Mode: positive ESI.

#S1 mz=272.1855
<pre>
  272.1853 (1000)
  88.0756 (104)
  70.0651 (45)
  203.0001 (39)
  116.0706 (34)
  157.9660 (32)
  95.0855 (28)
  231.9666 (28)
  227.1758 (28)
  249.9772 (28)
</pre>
Ion formula probably C14H26NO4+. Estimated probability 0.59. Observed at 0.5 min.
Fragment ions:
- 272.1853 C14H26NO4+ precursor
- 116.0706 C5H10NO2+
- 95.0855 C7H11+
- 88.0756 C4H10NO+
- 70.0651 C4H8N+

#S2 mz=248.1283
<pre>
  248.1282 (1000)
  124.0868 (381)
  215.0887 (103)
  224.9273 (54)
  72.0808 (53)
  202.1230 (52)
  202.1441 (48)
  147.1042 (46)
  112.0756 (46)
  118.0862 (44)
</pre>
Neutral losses: CH2O2 to 202.1230. Small ions: 124.0868 C6H10N3+, 112.0756 C6H10NO+, 72.0808 C4H10N+. Observed at 0.5 min.

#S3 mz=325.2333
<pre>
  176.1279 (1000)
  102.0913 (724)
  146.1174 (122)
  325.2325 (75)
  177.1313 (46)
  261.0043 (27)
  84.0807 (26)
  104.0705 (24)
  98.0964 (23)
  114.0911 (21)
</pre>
Small ions: 146.1174 C7H16NO2+, 102.0913 C5H12NO+. Observed at 0.6 min.

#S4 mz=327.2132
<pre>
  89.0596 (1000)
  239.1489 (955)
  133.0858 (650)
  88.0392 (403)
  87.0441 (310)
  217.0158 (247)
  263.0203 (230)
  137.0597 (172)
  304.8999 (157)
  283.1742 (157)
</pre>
Ion C13H31N2O7+, likely [M+NH4]+ of C13H27NO7; structure open. Estimated probability 0.77. Observed at 1.2 min.
Fragment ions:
- 283.1742 C12H27O7+ loss of CH4N2
- 239.1489 C10H23O6+ loss of C3H8N2O
- 137.0597 C8H9O2+
- 133.0858 C6H13O3+
- 89.0596 C4H9O2+
- 88.0392 C3H6NO2+
- 87.0441 C4H7O2+

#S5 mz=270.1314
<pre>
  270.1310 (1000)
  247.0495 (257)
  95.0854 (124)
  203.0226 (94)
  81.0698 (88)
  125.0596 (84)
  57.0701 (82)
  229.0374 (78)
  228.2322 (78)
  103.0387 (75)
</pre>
Ion formula probably C11H21NNaO5+. Another ion of the same compound would help confirm this. Estimated probability 0.50. Observed at 1.2 min.
Fragment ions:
- 270.1310 C11H21NNaO5+ precursor
- 125.0596 C7H9O2+
- 103.0387 C4H7O3+
- 95.0854 C7H11+
- 81.0698 C6H9+
- 57.0701 C4H9+

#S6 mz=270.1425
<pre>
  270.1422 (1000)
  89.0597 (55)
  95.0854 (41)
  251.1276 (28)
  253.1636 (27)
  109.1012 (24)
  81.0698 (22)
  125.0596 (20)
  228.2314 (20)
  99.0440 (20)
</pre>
Small ions: 99.0440 C5H7O2+, 89.0597 C4H9O2+, 81.0698 C6H9+. Commonly read as 89.0597 (polyethylene glycol unit), though other structures fit. Observed at 1.6 min.

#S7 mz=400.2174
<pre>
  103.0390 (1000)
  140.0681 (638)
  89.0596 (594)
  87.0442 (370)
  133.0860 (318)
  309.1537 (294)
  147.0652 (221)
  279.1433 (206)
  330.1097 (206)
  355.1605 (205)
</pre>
Neutral losses: C2H7N to 355.1605, C3H9NO2 to 309.1537. Small ions: 147.0652 C6H11O4+, 133.0860 C6H13O3+, 103.0390 C4H7O3+, 89.0596 C4H9O2+, 87.0442 C4H7O2+. Commonly read as 133.0860 (polyethylene glycol unit), 89.0596 (polyethylene glycol unit), though other structures fit. Observed at 2.5 min.

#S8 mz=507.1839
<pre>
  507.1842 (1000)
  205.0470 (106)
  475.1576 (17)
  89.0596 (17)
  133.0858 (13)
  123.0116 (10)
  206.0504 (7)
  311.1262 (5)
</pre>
Ion formula probably C23H32NaO11+. Estimated probability 0.73. Observed at 2.7 min.
Fragment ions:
- 507.1842 C23H32NaO11+ precursor
- 475.1576 C22H28NaO10+ loss of CH4O
- 311.1262 C17H20NaO4+
- 205.0470 C9H10NaO4+
- 133.0858 C6H13O3+
- 89.0596 C4H9O2+

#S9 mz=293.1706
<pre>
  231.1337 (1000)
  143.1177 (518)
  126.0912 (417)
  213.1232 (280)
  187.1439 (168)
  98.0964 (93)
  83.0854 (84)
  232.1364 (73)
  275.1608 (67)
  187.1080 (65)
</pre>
Likely O=C(NCCCCCCNC(=O)OCCO)OCCO (C12H24N2O6, [M+H]+). Class: Carboxylic acids and derivatives. Estimated probability 0.76. Observed at 2.7 min.
Candidates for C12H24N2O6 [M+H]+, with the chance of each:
- O=C(NCCCCCCNC(=O)OCCO)OCCO, p=0.76
- other, p=0.24
Fragment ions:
- 275.1608 C12H23N2O5+ loss of H2O
- 231.1337 C10H19N2O4+ from *C(=O)NCCCCCCNC(=O)OCCO
- 213.1232 C10H17N2O3+ loss of C2H8O3
- 187.1439 C9H19N2O2+
- 187.1080 C8H15N2O3+
- 143.1177 C7H15N2O+
- 126.0912 C7H12NO+
- 98.0964 C6H12N+
- 83.0854 C6H11+

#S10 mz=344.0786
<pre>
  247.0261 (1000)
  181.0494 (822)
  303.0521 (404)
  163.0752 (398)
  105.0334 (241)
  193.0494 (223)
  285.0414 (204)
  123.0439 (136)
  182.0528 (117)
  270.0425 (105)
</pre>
Small ions: 123.0439 C7H7O2+. Observed at 2.9 min.

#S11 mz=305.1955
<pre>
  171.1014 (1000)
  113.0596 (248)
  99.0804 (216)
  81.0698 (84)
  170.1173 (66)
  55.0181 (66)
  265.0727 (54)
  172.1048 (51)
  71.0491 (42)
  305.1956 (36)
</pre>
Ion C15H29O6+, likely [M+H]+ of C15H28O6; structure open. Estimated probability 0.71. Observed at 3.2 min.
Fragment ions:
- 305.1956 C15H29O6+ precursor
- 171.1014 C9H15O3+
- 113.0596 C6H9O2+
- 99.0804 C6H11O+
- 81.0698 C6H9+
- 71.0491 C4H7O+
- 55.0181 C3H3O+

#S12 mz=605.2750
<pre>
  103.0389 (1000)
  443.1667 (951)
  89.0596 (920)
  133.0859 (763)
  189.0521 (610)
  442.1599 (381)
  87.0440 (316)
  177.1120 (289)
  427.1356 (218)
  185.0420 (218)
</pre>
Small ions: 133.0859 C6H13O3+, 103.0389 C4H7O3+, 89.0596 C4H9O2+, 87.0440 C4H7O2+. Commonly read as 133.0859 (polyethylene glycol unit), 89.0596 (polyethylene glycol unit), though other structures fit. Observed at 3.3 min.

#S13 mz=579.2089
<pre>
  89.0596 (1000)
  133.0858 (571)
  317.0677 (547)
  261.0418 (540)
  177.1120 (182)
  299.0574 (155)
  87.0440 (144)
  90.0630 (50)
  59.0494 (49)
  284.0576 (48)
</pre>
Ion formula probably C28H35O13+. Another ion of the same compound would help confirm this. Estimated probability 0.56. Observed at 3.4 min.
Fragment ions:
- 177.1120 C8H17O4+
- 133.0858 C6H13O3+
- 89.0596 C4H9O2+
- 87.0440 C4H7O2+
- 59.0494 C3H7O+

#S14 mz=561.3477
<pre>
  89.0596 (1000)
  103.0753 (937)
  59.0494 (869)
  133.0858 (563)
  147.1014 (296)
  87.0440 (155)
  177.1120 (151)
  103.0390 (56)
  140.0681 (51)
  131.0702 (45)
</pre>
Tentatively COCCOCCOCCOCCOCCOCCOCCOCCOCCOCCOCCOCCO (C25H52O13, [M+H]+). Estimated probability 0.63. Observed at 3.5 min.
Candidates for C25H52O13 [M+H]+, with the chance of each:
- COCCOCCOCCOCCOCCOCCOCCOCCOCCOCCOCCOCCO, p=0.63
- other, p=0.37
Fragment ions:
- 177.1120 C8H17O4+
- 147.1014 C7H15O3+
- 133.0858 C6H13O3+
- 131.0702 C6H11O3+
- 103.0753 C5H11O2+
- 103.0390 C4H7O3+
- 89.0596 C4H9O2+
- 87.0440 C4H7O2+
- 59.0494 C3H7O+

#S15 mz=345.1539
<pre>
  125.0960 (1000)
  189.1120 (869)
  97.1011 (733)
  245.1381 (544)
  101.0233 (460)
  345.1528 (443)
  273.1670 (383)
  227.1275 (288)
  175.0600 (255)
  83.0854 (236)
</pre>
Ion formula probably C16H25O8+. Observed at 3.8 min.
Fragment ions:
- 345.1528 C16H25O8+ precursor
- 245.1381 C12H21O5+
- 227.1275 C12H19O4+
- 189.1120 C9H17O4+
- 175.0600 C7H11O5+
- 125.0960 C8H13O+
- 101.0233 C4H5O3+
- 97.1011 C7H13+
- 83.0854 C6H11+

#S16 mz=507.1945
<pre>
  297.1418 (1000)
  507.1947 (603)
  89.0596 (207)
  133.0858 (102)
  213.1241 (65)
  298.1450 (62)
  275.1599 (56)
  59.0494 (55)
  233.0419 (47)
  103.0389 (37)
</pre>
Formula candidates: C22H32N2NaO10+ (score 0.09, explains 89%). Small ions: 133.0858 C6H13O3+, 89.0596 C4H9O2+, 59.0494 C3H7O+. Commonly read as 89.0596 (polyethylene glycol unit), though other structures fit. Observed at 4.1 min.

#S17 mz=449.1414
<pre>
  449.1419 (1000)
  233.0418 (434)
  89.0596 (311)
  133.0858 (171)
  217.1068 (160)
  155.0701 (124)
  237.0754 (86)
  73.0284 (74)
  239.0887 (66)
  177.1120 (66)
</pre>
Ion formula probably C20H26NaO10+. Estimated probability 0.57. Observed at 4.1 min.
Fragment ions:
- 449.1419 C20H26NaO10+ precursor
- 239.0887 C10H16NaO5+
- 237.0754 C12H13O5+
- 233.0418 C10H10NaO5+
- 217.1068 C10H17O5+
- 177.1120 C8H17O4+
- 155.0701 C8H11O3+
- 133.0858 C6H13O3+
- 89.0596 C4H9O2+
- 73.0284 C3H5O2+

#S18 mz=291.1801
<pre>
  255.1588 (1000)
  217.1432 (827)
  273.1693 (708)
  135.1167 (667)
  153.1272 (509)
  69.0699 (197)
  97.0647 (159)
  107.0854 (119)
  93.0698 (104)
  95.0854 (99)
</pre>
A weak lead: MG 11:1;O2, C14H26O6, [M+H]+. Estimated probability 0.71. Observed at 4.1 min.
Fragment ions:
- 273.1693 C14H25O5+ loss of H2O
- 255.1588 C14H23O4+ loss of 2 H2O
- 217.1432 C11H21O4+ loss of C3H6O2
- 153.1272 C10H17O+
- 135.1167 C10H15+
- 107.0854 C8H11+
- 97.0647 C6H9O+
- 95.0854 C7H11+
- 93.0698 C7H9+
- 69.0699 C5H9+

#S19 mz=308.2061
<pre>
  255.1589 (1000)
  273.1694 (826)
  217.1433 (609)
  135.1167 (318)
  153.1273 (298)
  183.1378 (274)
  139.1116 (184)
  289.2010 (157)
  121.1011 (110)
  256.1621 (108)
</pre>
A weak lead: MG 11:1;O2, C14H26O6, [M+NH4]+. Estimated probability 0.76. Observed at 4.1 min.
Fragment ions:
- 273.1694 C14H25O5+ loss of H2O + NH3
- 255.1589 C14H23O4+ loss of 2 H2O + NH3
- 217.1433 C11H21O4+ loss of C3H9NO2
- 183.1378 C11H19O2+
- 153.1273 C10H17O+
- 139.1116 C9H15O+
- 135.1167 C10H15+
- 121.1011 C9H13+

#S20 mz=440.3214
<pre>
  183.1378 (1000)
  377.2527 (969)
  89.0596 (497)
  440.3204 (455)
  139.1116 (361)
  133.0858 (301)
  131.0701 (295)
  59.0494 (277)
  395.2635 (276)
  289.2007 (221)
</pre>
Ion C21H46NO8+, likely [M+NH4]+ of C21H42O8; structure open. Estimated probability 0.84. Observed at 4.3 min.
Fragment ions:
- 440.3204 C21H46NO8+ precursor
- 395.2635 C19H39O8+ loss of C2H7N
- 377.2527 C19H37O7+ loss of C2H9NO
- 183.1378 C11H19O2+
- 139.1116 C9H15O+
- 133.0858 C6H13O3+
- 131.0701 C6H11O3+
- 89.0596 C4H9O2+
- 59.0494 C3H7O+

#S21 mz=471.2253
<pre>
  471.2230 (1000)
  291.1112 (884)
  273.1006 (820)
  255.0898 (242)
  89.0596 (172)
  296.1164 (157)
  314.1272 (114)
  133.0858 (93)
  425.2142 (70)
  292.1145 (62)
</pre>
Small ions: 133.0858 C6H13O3+, 89.0596 C4H9O2+. Commonly read as 89.0596 (polyethylene glycol unit), though other structures fit. Observed at 4.4 min.

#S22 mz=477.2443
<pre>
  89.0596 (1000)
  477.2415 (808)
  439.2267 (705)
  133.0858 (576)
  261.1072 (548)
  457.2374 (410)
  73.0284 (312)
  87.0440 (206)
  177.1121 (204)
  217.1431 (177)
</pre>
Formula candidates: C21H37N2O10+ (score 0.32, explains 83%). Neutral losses: HF to 457.2374. Small ions: 133.0858 C6H13O3+, 89.0596 C4H9O2+, 87.0440 C4H7O2+, 73.0284 C3H5O2+. Commonly read as 133.0858 (polyethylene glycol unit), 89.0596 (polyethylene glycol unit), though other structures fit. Observed at 4.4 min.

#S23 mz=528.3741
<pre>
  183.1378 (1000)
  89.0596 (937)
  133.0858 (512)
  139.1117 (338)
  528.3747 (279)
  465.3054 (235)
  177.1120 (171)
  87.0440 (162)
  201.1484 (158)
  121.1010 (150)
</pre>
Ion C25H54NO10+, likely [M+NH4]+ of C25H50O10; structure open. Estimated probability 0.84. Observed at 4.4 min.
Fragment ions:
- 528.3747 C25H54NO10+ precursor
- 465.3054 C23H45O9+ loss of C2H9NO
- 201.1484 C11H21O3+
- 183.1378 C11H19O2+
- 177.1120 C8H17O4+
- 139.1117 C9H15O+
- 133.0858 C6H13O3+
- 121.1010 C9H13+
- 89.0596 C4H9O2+
- 87.0440 C4H7O2+

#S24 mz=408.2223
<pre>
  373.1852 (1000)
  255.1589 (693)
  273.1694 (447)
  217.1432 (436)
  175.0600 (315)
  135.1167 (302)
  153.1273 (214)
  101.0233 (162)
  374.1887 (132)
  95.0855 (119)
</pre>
Ion formula probably C18H34NO9+. Observed at 4.5 min.
Fragment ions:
- 373.1852 C18H29O8+ loss of H2O + NH3
- 273.1694 C14H25O5+
- 255.1589 C14H23O4+
- 217.1432 C11H21O4+
- 175.0600 C7H11O5+
- 153.1273 C10H17O+
- 135.1167 C10H15+
- 101.0233 C4H5O3+
- 95.0855 C7H11+

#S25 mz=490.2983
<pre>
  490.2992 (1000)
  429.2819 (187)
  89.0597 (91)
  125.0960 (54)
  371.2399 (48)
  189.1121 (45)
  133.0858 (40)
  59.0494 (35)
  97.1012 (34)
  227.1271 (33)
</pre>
Small ions: 133.0858 C6H13O3+, 125.0960 C8H13O+, 97.1012 C7H13+, 89.0597 C4H9O2+, 59.0494 C3H7O+. Commonly read as 133.0858 (polyethylene glycol unit), 89.0597 (polyethylene glycol unit), though other structures fit. Observed at 4.6 min.

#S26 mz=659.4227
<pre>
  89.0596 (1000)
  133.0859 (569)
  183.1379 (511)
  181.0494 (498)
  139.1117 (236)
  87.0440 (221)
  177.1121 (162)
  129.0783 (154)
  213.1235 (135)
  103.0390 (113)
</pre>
Ion formula probably C31H63O14+. Estimated probability 0.56. Observed at 4.6 min.
Fragment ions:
- 183.1379 C11H19O2+
- 181.0494 C9H9O4+
- 177.1121 C8H17O4+
- 139.1117 C9H15O+
- 133.0859 C6H13O3+
- 103.0390 C4H7O3+
- 89.0596 C4H9O2+
- 87.0440 C4H7O2+

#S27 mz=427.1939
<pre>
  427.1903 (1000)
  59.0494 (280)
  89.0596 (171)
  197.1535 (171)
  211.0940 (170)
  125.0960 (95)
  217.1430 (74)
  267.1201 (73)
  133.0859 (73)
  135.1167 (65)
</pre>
Formula candidates: C19H32NaO9+ (score 0.30, explains 96%). Small ions: 135.1167 C10H15+, 133.0859 C6H13O3+, 125.0960 C8H13O+, 89.0596 C4H9O2+, 59.0494 C3H7O+. Commonly read as 133.0859 (polyethylene glycol unit), 89.0596 (polyethylene glycol unit), though other structures fit. Observed at 4.6 min.

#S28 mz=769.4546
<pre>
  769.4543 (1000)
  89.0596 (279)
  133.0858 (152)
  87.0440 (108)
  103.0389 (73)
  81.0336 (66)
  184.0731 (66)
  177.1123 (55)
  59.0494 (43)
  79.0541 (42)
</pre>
Ion C35H70NaO16+, likely [M+Na]+ of C35H70O16; structure open. Another ion of the same compound would help confirm this. Estimated probability 0.73. Observed at 4.7 min.
Fragment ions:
- 769.4543 C35H70NaO16+ precursor
- 184.0731 C9H12O4+•
- 177.1123 C8H17O4+
- 133.0858 C6H13O3+
- 103.0389 C4H7O3+
- 89.0596 C4H9O2+
- 87.0440 C4H7O2+
- 81.0336 C5H5O+
- 79.0541 C6H7+
- 59.0494 C3H7O+

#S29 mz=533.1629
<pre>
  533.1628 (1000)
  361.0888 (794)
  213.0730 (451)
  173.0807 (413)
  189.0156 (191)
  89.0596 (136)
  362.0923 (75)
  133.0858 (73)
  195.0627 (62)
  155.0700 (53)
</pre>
Ion formula probably C24H30NaO12+. Estimated probability 0.83. Observed at 4.7 min.
Fragment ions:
- 533.1628 C24H30NaO12+ precursor
- 361.0888 C16H18NaO8+
- 213.0730 C8H14NaO5+
- 195.0627 C8H12NaO4+
- 189.0156 C8H6NaO4+
- 173.0807 C8H13O4+
- 155.0700 C8H11O3+
- 133.0858 C6H13O3+
- 89.0596 C4H9O2+

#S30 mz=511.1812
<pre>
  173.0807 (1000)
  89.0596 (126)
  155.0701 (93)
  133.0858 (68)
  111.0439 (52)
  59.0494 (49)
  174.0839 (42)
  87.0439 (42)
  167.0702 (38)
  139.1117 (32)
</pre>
Ion formula probably C24H31O12+. Estimated probability 0.83. Observed at 4.7 min.
Candidates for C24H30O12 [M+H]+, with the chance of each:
- O=C(O)CCCCC(=O)OCCOC(=O)c1ccc(C(=O)OCCOC(=O)CCCCC(=O)O)cc1, p=0.07
- CC(=O)OCCOC(=O)CCCCC(=O)OCCOC(=O)c1ccc(C(=O)OCCOC(C)=O)cc1, p=0.03
- other, p=0.90
Fragment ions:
- 173.0807 C8H13O4+
- 155.0701 C8H11O3+
- 133.0858 C6H13O3+
- 111.0439 C6H7O2+
- 89.0596 C4H9O2+
- 87.0439 C4H7O2+
- 59.0494 C3H7O+

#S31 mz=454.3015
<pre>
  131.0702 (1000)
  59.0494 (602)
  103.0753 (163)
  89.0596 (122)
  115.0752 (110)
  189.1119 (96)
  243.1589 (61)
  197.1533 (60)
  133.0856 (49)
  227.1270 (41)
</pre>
Ion formula probably C21H44NO9+. Estimated probability 0.64. Observed at 4.7 min.
Fragment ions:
- 243.1589 C13H23O4+
- 227.1270 C12H19O4+
- 197.1533 C12H21O2+
- 189.1119 C9H17O4+
- 133.0856 C6H13O3+
- 131.0702 C6H11O3+
- 115.0752 C6H11O2+
- 103.0753 C5H11O2+
- 89.0596 C4H9O2+
- 59.0494 C3H7O+

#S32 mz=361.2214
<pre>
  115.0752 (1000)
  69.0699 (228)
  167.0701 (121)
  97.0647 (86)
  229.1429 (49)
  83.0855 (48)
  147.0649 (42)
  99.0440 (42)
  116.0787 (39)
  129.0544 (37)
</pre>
Formula candidates: C18H33O7+ (score 0.80, explains 96%). If right, neutral C18H32O7, [M+H]+. Under C18H33O7+: assigned ions: 229.1429 C12H21O4+, 167.0701 C9H11O3+, 147.0649 C6H11O4+, 115.0752 C6H11O2+, 99.0440 C5H7O2+, 97.0647 C6H9O+, 83.0855 C6H11+, 69.0699 C5H9+. Observed at 4.7 min.

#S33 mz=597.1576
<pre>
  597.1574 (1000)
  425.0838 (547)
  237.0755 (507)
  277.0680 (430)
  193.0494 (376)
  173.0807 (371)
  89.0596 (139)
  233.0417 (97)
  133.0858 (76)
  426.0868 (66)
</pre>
Ion formula probably C28H30NaO13+. Estimated probability 0.57. Observed at 4.9 min.
Fragment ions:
- 597.1574 C28H30NaO13+ precursor
- 425.0838 C20H18NaO9+
- 277.0680 C12H14NaO6+
- 237.0755 C12H13O5+
- 233.0417 C10H10NaO5+
- 193.0494 C10H9O4+
- 173.0807 C8H13O4+
- 133.0858 C6H13O3+
- 89.0596 C4H9O2+

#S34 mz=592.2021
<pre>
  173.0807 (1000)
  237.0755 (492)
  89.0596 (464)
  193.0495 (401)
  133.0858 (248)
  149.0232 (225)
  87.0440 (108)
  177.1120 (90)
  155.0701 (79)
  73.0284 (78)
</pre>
Ion formula probably C28H34NO13+. Estimated probability 0.76. Observed at 4.9 min.
Fragment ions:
- 237.0755 C12H13O5+
- 193.0495 C10H9O4+
- 177.1120 C8H17O4+
- 173.0807 C8H13O4+
- 155.0701 C8H11O3+
- 149.0232 C8H5O3+
- 133.0858 C6H13O3+
- 89.0596 C4H9O2+
- 87.0440 C4H7O2+
- 73.0284 C3H5O2+

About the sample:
Source given for the study: built environment
Instrument: Q Exactive
Preparation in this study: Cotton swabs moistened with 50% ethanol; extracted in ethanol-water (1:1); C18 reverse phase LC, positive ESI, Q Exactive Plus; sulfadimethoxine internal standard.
Method: C18 positive ESI Q Exactive Plus
Setting: research building
Extract: 50% ethanol
Material: leather surface swab
Surface location: couch_Rarmrest
Project: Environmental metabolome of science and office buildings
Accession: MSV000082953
